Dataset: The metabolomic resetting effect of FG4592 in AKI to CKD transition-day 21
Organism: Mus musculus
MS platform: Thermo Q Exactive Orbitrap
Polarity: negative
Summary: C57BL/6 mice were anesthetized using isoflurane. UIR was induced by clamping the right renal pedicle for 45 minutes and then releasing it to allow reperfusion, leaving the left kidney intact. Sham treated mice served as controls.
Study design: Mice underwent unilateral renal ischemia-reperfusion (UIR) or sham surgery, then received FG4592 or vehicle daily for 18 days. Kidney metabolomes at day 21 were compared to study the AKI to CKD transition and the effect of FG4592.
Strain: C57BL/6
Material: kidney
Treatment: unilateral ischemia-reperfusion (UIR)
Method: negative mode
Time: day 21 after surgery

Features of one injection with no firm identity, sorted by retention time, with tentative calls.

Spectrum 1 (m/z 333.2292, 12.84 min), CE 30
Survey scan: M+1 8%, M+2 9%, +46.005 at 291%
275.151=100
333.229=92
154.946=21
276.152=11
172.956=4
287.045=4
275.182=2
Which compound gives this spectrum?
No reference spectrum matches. Candidate ion formulas, none certain: C18H29N4O2- (41% of fragment height).

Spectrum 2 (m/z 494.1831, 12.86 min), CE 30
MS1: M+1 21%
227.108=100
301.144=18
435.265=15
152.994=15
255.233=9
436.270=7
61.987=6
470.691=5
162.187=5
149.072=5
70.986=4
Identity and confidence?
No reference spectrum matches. Candidate ion formulas, none certain: C20H33NO11P- (66% of fragment height).

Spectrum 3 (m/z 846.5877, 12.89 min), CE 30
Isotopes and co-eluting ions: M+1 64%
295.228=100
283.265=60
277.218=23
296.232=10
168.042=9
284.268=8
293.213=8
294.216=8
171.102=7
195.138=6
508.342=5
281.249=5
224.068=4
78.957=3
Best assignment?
C45H85NO11P-; most likely C44H84NO9P as [M+HCOO]-. No structure assigned. Likely class: Glycerophospholipids.
Peaks: 168.042 = C4H11NO4P-; 171.102 = C9H15O3-; 195.138 = C12H19O2-; 277.218 = C18H29O2-; 281.249 = C18H33O2-; 283.265 = C18H35O2-; 294.216 = C14H33NO3P-
